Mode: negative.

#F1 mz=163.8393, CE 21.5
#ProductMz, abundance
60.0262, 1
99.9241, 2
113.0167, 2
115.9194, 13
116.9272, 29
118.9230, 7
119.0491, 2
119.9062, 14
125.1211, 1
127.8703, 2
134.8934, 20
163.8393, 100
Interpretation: Reads as inorganic or metal-containing ion. Confidence 0.80. Eluted at 1.3 min.

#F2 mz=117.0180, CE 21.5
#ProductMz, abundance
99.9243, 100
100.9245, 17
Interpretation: Reads as inorganic or metal-containing ion. A better scan would help confirm this. Confidence 0.78. The spectrum may be mixed. Eluted at 1.3 min.

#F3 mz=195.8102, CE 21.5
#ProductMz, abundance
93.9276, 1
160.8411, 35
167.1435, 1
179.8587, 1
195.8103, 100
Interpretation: Reads as inorganic or metal-containing ion. Confidence 0.80. Eluted at 1.2 min.

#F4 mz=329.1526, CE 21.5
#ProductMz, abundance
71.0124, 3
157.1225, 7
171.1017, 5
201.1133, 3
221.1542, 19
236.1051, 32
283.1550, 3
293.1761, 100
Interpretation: Ion C17H26ClO4-, likely [M+Cl]- of C17H26O4; structure open. Confidence 0.76. The spectrum may be mixed. Eluted at 1.2 min.
Assigned peaks: 157.1225 C9H17O2- | 171.1017 C9H15O3- | 221.1542 C14H21O2- | 293.1761 C17H25O4-

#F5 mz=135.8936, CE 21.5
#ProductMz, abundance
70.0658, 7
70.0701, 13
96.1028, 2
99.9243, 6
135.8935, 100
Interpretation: Reads as inorganic or metal-containing ion. A better scan would help confirm this. Confidence 0.78. Eluted at 1.3 min.

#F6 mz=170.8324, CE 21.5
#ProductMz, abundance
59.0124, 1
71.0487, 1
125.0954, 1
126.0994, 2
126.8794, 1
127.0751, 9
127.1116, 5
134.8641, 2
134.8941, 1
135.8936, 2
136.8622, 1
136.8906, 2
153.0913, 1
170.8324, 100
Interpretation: Reads as inorganic or metal-containing ion. A better scan would help confirm this. Confidence 0.78. Eluted at 1.2 min.

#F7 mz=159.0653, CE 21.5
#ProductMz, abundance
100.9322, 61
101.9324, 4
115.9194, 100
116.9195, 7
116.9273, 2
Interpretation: Reads as inorganic or metal-containing ion. Confidence 0.80. The spectrum may be mixed. Eluted at 1.3 min.

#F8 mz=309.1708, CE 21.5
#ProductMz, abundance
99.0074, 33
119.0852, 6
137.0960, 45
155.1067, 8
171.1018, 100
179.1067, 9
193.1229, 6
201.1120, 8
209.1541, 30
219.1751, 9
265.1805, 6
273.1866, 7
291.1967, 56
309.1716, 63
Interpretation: Composition C17H25O5-; not identified further. A better scan would help confirm this. The spectrum may be mixed. Eluted at 1.3 min.

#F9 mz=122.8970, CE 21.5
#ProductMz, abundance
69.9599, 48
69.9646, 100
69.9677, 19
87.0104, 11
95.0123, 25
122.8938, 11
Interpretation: Reads as inorganic or metal-containing ion. Confidence 0.65. Eluted at 1.2 min.

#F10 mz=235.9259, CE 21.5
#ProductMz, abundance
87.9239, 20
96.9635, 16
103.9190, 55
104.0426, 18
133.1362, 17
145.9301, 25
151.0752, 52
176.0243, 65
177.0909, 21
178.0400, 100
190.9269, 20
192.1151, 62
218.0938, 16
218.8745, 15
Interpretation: Reads as inorganic or metal-containing ion. A better scan would help confirm this. Confidence 0.78. The spectrum may be mixed. Eluted at 1.4 min.

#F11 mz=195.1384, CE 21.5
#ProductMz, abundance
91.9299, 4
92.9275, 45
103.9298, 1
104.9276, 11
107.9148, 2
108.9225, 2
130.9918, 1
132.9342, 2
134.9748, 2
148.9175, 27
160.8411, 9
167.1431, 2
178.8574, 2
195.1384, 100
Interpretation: Reads as inorganic or metal-containing ion. Confidence 0.80. The spectrum may be mixed. Eluted at 1.2 min.

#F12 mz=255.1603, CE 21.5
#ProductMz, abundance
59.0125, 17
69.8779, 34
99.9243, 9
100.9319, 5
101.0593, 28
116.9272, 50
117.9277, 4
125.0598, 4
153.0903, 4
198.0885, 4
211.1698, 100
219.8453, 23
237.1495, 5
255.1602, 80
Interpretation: Tentative composition C14H23O4-. A better scan would help confirm this. Eluted at 1.3 min.

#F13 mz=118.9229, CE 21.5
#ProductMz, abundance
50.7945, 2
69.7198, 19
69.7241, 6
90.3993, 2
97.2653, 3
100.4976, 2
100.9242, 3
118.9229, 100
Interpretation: Reads as inorganic or metal-containing ion. A better scan would help confirm this. Confidence 0.78. The spectrum may be mixed. Eluted at 1.3 min.

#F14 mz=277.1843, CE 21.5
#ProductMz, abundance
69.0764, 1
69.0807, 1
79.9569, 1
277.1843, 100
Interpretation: Tentative composition C14H29O3S-. A better scan would help confirm this. Eluted at 1.2 min.

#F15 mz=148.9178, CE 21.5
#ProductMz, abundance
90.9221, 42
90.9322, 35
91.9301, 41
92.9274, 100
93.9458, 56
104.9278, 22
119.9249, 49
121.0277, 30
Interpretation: Reads as inorganic or metal-containing ion. Confidence 0.80. Eluted at 1.3 min.

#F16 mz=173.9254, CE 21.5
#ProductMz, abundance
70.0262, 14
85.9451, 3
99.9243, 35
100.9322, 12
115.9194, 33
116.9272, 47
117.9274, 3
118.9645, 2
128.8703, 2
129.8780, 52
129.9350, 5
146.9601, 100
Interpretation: Reads as inorganic or metal-containing ion. Confidence 0.80. Eluted at 1.3 min.

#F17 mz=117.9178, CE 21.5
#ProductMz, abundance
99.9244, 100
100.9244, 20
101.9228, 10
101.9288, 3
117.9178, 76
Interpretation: Reads as inorganic or metal-containing ion. A better scan would help confirm this. Confidence 0.78. The spectrum may be mixed. Eluted at 1.3 min.

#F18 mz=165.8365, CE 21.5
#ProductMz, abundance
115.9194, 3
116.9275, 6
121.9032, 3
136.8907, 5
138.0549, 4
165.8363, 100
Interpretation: Reads as inorganic or metal-containing ion. Confidence 0.80. Eluted at 1.2 min.

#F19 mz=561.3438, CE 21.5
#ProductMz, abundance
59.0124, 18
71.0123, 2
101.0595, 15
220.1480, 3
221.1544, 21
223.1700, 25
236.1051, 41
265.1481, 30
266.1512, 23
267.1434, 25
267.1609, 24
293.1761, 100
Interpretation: Tentative composition C32H49O8-. Confidence 0.57. Eluted at 1.2 min.
Assigned peaks: 221.1544 C14H21O2- | 223.1700 C14H23O2- | 236.1051 C13H16O4-• | 267.1609 C15H23O4- | 293.1761 C17H25O4-

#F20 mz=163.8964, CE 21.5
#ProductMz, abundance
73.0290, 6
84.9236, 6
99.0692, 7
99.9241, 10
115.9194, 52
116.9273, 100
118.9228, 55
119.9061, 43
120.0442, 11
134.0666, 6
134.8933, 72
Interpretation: Reads as inorganic or metal-containing ion. Confidence 0.80. Eluted at 1.4 min.

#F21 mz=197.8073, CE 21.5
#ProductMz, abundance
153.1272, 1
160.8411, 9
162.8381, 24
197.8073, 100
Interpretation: Reads as inorganic or metal-containing ion. A better scan would help confirm this. Confidence 0.78. Eluted at 1.2 min.

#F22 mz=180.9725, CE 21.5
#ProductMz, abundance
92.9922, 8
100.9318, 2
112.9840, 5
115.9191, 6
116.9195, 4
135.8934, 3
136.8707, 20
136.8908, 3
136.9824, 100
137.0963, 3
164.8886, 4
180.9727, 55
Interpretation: Reads as inorganic or metal-containing ion. Confidence 0.80. Eluted at 1.3 min.

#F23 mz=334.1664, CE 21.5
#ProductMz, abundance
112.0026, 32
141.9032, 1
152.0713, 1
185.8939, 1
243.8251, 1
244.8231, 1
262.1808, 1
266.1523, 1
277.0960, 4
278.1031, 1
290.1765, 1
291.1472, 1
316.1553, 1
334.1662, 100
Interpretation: Tentative composition C18H24NO5-. Eluted at 1.4 min.

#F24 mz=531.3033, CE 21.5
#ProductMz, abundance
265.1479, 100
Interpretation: Composition C24H51O8S2-; not identified further. Likely class: Organic sulfuric acids and derivatives. This ion alone may not settle the call. Confidence 0.92. Eluted at 1.2 min.
Assigned peaks: 265.1479 C12H25O4S-

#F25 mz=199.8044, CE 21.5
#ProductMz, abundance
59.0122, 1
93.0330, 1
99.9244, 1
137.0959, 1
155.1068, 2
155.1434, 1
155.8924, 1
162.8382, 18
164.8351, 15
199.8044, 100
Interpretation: Reads as inorganic or metal-containing ion. Confidence 0.80. Eluted at 1.2 min.

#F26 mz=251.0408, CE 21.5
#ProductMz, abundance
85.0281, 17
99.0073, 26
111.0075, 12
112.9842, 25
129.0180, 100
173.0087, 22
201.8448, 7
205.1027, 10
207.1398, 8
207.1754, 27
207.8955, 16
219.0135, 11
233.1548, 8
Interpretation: Composition C8H11O9-; not identified further. The spectrum may be mixed. Eluted at 1.3 min.

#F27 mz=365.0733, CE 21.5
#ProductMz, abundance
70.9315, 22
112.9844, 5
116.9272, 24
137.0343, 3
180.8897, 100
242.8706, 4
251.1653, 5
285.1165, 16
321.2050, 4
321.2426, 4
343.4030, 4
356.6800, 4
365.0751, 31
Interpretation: Reads as inorganic or metal-containing ion. Confidence 0.80. Eluted at 1.2 min.

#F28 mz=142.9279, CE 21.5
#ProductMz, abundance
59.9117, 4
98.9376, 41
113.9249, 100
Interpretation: Reads as inorganic or metal-containing ion. A better scan would help confirm this. Confidence 0.78. Eluted at 1.3 min.

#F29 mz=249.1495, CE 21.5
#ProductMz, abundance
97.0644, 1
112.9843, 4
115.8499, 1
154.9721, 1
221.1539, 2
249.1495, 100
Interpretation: Tentative composition C15H21O3-. A better scan would help confirm this. Eluted at 1.3 min.

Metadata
Species: Solanum lycopersicum
Acquired on: Thermo Q Exactive Plus Orbitrap
Preparation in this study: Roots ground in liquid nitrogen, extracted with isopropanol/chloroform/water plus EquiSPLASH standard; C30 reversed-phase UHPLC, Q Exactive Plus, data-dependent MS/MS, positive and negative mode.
Run details: strain: Moneymaker; treatment: control (no waterlogging); method: C30 reversed phase, negative mode; material: roots; extract: isopropanol/chloroform/methanol lipid extraction
Dataset: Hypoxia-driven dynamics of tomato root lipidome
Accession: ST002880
